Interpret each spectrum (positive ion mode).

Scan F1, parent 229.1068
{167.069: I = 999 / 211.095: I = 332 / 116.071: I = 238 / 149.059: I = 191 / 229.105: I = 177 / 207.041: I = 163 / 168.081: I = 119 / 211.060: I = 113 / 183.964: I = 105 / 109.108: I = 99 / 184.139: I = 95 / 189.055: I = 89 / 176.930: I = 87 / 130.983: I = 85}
Fragments: 211.095 C11H15O4+, 167.069 C9H11O3+, 149.059 C9H9O2+. Best ion formula, uncertain: C11H17O5+. It comes off at 1.7 min.
Possible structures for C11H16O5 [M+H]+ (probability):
  chlamydospordiol, COc1cc(=O)oc(C(C)C(C)O)c1CO, p=17%
  3-(4-hydroxy-3,5-dimethoxyphenyl)propane-1,2-diol, COc1cc(CC(O)CO)cc(OC)c1O, p=9%
  other, p=74%

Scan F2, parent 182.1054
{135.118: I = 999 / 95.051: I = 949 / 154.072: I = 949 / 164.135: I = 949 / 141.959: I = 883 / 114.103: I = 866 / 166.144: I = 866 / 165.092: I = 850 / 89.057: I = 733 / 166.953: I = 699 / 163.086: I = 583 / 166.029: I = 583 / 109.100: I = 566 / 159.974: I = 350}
Unknown. It comes off at 2.9 min.

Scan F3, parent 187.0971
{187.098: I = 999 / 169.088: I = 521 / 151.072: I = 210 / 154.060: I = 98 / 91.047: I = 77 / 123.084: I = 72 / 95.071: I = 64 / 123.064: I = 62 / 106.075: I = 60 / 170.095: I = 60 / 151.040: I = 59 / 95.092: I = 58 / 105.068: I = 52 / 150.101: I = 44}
Precursor loses H2O to 169.088. Composition C9H15O4+; not identified further. This scan alone may not settle the call. It comes off at 2.2 min.

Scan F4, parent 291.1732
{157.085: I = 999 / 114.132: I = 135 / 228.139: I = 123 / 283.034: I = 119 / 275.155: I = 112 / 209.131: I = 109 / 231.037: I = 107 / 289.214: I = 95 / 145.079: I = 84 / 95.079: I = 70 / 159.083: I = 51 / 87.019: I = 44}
Candidate ion formulas, none certain: C13H27N2O3S+ (score 0.35, explains 63%). It comes off at 1.0 min.

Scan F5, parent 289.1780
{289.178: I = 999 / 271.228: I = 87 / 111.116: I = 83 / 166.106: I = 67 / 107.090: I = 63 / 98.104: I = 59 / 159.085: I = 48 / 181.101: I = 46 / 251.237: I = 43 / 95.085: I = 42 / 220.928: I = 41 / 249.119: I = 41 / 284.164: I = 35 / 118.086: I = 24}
Small ions: 118.086 C5H12NO2+, 111.116 C8H15+. It comes off at 6.0 min.

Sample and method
Organism or sample type: Homo sapiens
Instrument: maXis
Run details: clinical group: deceased; method: reverse phase C18, positive ESI, maXis II; material: skin swab; extract: 80% methanol; treatment: decomposition of donor body outdoors
Study: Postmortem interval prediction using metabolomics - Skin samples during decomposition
